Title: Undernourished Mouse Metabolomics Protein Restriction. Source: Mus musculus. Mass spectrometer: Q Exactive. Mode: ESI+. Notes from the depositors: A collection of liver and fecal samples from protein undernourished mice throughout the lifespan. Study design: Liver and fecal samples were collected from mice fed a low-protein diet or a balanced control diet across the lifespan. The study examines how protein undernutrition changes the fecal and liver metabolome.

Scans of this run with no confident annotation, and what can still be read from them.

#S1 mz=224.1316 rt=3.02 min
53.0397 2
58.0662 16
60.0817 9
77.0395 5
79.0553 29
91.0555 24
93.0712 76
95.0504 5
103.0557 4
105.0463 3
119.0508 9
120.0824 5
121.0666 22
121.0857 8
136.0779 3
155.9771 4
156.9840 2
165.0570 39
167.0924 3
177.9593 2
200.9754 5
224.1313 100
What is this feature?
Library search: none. No formula scored well. Mass differences fit C3H9N to 165.0570. Low-mass fragments fit 121.0857 C5H13O3+.

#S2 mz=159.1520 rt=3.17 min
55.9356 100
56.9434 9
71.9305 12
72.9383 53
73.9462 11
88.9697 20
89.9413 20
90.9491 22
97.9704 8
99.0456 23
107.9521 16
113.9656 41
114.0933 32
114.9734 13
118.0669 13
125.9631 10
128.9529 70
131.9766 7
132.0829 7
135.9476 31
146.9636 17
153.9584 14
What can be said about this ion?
Likely inorganic or metal-containing ion.

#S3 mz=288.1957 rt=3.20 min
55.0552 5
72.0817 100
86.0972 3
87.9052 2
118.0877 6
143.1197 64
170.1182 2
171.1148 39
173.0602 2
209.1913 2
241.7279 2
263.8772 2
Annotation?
Ion formula probably C18H26NO2+. This spectrum alone may not be enough to confirm it. Some main peaks are unassigned, so the spectrum may be mixed.

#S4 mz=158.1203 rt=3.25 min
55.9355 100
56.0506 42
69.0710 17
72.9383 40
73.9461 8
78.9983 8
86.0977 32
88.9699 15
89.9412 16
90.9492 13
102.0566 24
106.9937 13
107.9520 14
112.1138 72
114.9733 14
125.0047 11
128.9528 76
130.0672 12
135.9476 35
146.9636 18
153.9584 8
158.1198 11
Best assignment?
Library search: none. No formula scored well. Mass differences fit CH2O2 to 112.1138, C4H8 to 102.0566.

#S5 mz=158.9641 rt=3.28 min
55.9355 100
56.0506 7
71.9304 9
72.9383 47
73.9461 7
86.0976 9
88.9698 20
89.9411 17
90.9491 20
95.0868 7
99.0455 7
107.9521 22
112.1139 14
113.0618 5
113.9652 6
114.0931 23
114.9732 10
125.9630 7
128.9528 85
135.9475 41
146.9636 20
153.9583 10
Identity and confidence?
Likely inorganic or metal-containing ion.

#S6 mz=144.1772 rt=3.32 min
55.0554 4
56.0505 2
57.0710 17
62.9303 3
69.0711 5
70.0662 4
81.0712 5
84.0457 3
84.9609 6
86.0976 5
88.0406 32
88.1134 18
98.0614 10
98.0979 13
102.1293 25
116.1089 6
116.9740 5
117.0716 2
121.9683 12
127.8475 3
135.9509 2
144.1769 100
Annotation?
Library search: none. No formula scored well. Mass differences fit C3H6 to 102.1293, C4H8 to 88.1134.

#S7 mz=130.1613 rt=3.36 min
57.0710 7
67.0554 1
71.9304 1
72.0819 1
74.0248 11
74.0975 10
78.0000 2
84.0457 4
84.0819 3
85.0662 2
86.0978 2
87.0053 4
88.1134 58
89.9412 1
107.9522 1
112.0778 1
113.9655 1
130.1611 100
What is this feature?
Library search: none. No formula scored well. Mass differences fit C3H6 to 88.1134, C4H8 to 74.0975.

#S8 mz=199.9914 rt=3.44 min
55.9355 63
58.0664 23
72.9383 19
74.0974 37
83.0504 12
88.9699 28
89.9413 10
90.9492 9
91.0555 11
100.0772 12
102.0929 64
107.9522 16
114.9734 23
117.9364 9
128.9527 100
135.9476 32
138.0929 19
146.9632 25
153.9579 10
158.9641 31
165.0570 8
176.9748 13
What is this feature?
Likely inorganic or metal-containing ion.

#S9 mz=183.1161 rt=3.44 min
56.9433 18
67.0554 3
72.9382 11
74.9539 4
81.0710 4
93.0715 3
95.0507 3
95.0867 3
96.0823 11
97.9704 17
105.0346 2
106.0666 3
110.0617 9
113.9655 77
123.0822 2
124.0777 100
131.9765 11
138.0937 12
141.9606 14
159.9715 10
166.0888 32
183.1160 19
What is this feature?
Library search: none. No formula scored well. Mass differences fit NH3 to 166.0888, CH3NO to 138.0937.

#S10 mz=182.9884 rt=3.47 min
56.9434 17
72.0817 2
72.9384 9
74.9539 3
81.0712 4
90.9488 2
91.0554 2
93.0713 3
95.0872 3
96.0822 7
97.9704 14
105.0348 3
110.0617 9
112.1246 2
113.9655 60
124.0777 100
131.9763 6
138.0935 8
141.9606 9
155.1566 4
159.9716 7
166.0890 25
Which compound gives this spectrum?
Likely inorganic or metal-containing ion. This scan alone may not settle the call.

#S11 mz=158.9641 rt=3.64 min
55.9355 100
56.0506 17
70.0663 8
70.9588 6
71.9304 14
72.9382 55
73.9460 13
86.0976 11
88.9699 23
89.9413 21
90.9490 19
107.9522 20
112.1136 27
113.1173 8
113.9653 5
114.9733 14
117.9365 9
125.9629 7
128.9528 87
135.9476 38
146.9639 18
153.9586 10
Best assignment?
Likely inorganic or metal-containing ion.

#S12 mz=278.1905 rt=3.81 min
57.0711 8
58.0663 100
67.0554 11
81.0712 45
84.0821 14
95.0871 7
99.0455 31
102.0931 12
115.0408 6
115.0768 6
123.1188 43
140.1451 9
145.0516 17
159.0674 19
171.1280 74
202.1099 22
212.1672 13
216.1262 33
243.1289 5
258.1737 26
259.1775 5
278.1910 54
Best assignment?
Ion formula C20H24N+; adduct and structure open. This scan alone may not settle the call. Some main peaks are unassigned, so the spectrum may be mixed.

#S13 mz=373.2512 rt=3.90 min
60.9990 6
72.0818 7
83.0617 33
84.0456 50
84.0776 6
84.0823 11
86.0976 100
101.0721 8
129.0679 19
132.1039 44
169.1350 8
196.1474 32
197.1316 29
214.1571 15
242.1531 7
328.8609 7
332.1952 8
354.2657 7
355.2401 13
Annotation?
Ion formula probably C22H33N2O3+.

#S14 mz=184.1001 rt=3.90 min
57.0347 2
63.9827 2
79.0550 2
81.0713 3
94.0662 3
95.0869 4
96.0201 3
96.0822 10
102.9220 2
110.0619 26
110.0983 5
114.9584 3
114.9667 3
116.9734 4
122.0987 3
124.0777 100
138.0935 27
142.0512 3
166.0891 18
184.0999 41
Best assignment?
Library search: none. No formula scored well. Mass differences fit H2O to 166.0891, CH2O2 to 138.0935, C2H4O2 to 124.0777.

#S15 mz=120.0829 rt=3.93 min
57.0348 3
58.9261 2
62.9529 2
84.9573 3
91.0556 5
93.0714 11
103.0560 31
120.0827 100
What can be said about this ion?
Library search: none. No formula scored well. Mass differences fit NH3 to 103.0560, HCN to 93.0714.
